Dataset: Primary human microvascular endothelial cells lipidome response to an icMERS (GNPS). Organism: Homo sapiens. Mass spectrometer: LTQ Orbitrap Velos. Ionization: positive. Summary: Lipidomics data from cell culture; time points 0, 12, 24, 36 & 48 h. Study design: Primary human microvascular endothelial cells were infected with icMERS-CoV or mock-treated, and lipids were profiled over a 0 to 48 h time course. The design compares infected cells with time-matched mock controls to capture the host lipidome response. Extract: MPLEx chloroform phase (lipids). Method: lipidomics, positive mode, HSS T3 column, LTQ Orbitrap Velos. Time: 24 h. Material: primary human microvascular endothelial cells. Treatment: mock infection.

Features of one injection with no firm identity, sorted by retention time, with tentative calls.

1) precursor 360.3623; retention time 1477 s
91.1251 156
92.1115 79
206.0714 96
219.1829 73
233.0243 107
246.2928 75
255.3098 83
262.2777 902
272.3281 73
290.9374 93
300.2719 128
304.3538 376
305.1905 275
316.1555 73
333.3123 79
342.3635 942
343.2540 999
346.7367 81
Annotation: Tentative composition C25H46N+.

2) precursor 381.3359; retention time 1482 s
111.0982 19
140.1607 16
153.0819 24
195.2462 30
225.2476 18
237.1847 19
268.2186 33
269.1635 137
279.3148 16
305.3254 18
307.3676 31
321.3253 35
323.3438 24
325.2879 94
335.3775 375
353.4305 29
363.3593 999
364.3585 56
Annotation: Ion formula C24H45O3+; adduct and structure open. A better scan would help confirm this. Some main peaks are unassigned, so the spectrum may be mixed.

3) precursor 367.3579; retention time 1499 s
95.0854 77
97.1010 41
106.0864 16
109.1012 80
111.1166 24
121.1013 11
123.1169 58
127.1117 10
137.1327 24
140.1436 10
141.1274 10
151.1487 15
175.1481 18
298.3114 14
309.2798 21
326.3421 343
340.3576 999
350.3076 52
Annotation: Low-mass fragments fit 123.1169 C9H15+, 109.1012 C8H13+, 95.0854 C7H11+.

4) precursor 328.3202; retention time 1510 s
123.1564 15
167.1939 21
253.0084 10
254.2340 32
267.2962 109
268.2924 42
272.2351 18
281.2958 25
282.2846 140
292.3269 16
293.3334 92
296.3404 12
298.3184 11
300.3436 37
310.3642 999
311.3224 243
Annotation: Tentative composition C20H42NO2+. Some main peaks are unassigned, so the spectrum may be mixed.

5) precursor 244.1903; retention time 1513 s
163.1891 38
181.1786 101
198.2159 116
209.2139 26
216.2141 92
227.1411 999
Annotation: Tentative composition C13H26NO3+. A better scan would help confirm this. Some main peaks are unassigned, so the spectrum may be mixed.

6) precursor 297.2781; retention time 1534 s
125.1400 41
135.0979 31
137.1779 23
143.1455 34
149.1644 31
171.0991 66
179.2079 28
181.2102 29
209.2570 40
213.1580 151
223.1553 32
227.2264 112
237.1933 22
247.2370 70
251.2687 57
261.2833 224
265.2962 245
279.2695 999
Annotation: Tentative composition C19H37O2+. Possibly formed in the source.

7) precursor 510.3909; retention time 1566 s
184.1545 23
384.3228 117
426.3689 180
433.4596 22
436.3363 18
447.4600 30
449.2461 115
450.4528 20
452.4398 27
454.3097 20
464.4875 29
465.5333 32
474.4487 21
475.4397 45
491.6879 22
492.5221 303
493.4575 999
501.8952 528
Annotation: Tentative composition C26H57NO6P+. Some main peaks are unassigned, so the spectrum may be mixed.

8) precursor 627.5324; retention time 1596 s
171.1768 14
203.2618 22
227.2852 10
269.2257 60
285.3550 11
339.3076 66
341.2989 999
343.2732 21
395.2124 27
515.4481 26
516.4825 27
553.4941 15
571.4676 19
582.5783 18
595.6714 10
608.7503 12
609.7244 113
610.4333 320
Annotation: Ion formula C41H71O4+; adduct and structure open. A better scan would help confirm this. Some main peaks are unassigned, so the spectrum may be mixed.

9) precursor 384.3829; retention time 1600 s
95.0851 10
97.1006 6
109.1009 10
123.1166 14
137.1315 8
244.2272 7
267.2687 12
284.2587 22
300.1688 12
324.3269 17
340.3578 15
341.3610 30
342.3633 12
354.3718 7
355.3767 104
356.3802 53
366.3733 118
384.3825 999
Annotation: Tentative composition C24H50NO2+.

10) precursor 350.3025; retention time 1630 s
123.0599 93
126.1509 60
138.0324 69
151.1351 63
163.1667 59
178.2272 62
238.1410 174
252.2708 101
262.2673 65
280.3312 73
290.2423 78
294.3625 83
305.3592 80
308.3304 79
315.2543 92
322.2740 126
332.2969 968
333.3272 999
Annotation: Tentative composition C20H41NNaO2+. Another ion of the same compound would help confirm this.

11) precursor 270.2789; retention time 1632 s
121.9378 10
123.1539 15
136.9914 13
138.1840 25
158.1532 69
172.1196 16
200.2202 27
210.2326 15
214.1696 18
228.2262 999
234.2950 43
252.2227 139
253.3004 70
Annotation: Tentative composition C17H36NO+. Some main peaks are unassigned, so the spectrum may be mixed.

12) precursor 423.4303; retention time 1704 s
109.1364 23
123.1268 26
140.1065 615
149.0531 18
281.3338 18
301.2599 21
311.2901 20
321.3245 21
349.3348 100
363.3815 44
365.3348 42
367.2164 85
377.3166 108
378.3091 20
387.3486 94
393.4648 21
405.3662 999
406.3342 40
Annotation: Ion formula C27H55N2O+; adduct and structure open. A better scan would help confirm this. Some main peaks are unassigned, so the spectrum may be mixed.

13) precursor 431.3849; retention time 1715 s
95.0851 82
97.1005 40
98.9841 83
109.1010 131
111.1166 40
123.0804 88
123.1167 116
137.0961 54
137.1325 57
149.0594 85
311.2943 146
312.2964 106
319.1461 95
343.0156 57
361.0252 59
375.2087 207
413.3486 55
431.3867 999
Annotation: Low-mass fragments fit 137.1325 C10H17+, 137.0961 C9H13O+, 123.1167 C9H15+, 123.0804 C8H11O+, 111.1166 C8H15+, 109.1010 C8H13+, 95.0851 C7H11+.

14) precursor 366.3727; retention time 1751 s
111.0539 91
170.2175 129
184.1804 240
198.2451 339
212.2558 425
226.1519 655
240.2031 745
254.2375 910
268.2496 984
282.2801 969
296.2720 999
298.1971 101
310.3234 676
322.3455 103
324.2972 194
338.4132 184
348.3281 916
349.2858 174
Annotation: Ion formula C24H48NO+; adduct and structure open. A better scan would help confirm this. Some main peaks are unassigned, so the spectrum may be mixed.

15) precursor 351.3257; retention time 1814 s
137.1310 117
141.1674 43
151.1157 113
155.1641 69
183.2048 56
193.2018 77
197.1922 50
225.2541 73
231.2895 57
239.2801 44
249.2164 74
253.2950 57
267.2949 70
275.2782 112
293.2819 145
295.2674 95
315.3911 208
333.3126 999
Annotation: Ion formula C23H43O2+; adduct and structure open. A better scan would help confirm this.

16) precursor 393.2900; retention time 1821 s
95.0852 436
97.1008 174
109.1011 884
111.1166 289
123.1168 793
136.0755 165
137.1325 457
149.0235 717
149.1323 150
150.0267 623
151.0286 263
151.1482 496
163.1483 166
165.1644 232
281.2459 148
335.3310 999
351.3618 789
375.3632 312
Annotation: Low-mass fragments fit 165.1644 C12H21+, 151.1482 C11H19+, 137.1325 C10H17+, 123.1168 C9H15+, 111.1166 C8H15+, 109.1011 C8H13+, 97.1008 C7H13+, 95.0852 C7H11+.

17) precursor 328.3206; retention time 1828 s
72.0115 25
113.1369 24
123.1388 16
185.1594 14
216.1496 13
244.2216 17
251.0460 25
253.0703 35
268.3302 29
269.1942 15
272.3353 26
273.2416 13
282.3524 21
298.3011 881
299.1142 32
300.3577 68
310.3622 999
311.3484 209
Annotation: Tentative composition C20H42NO2+. Some main peaks are unassigned, so the spectrum may be mixed.

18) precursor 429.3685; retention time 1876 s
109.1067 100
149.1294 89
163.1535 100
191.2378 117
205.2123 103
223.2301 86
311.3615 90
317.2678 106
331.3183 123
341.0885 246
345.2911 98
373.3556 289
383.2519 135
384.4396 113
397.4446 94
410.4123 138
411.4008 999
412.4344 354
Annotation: Tentative composition C24H49N2O4+. Another ion of the same compound would help confirm this. Some main peaks are unassigned, so the spectrum may be mixed.

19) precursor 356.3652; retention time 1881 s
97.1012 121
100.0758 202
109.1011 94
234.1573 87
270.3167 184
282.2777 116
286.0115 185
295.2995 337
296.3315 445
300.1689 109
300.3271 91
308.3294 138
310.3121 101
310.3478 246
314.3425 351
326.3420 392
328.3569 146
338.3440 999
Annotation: Low-mass fragments fit 109.1011 C8H13+, 100.0758 C5H10NO+, 97.1012 C7H13+.

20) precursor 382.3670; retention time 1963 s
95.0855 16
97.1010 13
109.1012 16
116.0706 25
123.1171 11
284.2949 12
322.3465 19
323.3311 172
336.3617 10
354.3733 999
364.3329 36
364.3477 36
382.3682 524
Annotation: Likely formula C24H47NO2 ([M+H]+, ion C24H48NO2+). (p = 0.76)

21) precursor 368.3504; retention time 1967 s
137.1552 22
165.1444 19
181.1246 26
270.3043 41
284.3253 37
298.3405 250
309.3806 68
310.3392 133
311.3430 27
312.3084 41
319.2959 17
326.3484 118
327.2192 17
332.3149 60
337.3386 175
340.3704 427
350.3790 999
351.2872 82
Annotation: Tentative composition C23H46NO2+. A better scan would help confirm this. Some main peaks are unassigned, so the spectrum may be mixed.

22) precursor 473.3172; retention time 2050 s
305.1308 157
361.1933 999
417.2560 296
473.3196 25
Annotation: Likely formula C29H45O3P ([M+H]+, ion C29H46O3P+). (p = 0.70).
Possible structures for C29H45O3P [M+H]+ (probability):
  CC(C)(C)c1ccc(OP(C)(=O)Oc2ccc(C(C)(C)C)cc2C(C)(C)C)c(C(C)(C)C)c1: 0.30
  bis(2,4-ditert-butylphenyl) methyl phosphite, COP(Oc1ccc(C(C)(C)C)cc1C(C)(C)C)Oc1ccc(C(C)(C)C)cc1C(C)(C)C: 0.11
  Cc1cc(C(C)(C)C)c(OP(O)Oc2ccc(C(C)(C)C)cc2C(C)(C)C)c(C(C)(C)C)c1: 0.04
  Cc1cc(C(C)(C)C)cc(C(C)(C)C)c1OP(O)Oc1ccc(C(C)(C)C)cc1C(C)(C)C: 0.03
  none of these: 0.52

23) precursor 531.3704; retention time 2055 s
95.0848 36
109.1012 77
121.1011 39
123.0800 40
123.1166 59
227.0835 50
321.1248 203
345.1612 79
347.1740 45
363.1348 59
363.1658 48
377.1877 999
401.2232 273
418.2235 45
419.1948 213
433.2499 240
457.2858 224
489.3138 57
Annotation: Low-mass fragments fit 123.1166 C9H15+, 109.1012 C8H13+.

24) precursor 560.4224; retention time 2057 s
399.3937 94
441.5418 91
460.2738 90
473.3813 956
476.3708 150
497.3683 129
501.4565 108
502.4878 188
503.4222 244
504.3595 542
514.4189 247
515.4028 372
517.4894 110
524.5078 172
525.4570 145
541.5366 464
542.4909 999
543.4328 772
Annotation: Mass differences fit CH3NO to 515.4028, CH2O2 to 514.4189, C4H8 to 504.3595.

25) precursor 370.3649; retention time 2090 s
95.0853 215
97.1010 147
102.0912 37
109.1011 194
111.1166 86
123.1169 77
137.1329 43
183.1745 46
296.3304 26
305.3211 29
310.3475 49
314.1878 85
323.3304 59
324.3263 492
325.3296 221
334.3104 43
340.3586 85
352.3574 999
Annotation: Low-mass fragments fit 123.1169 C9H15+, 111.1166 C8H15+, 109.1011 C8H13+, 97.1010 C7H13+, 95.0853 C7H11+.
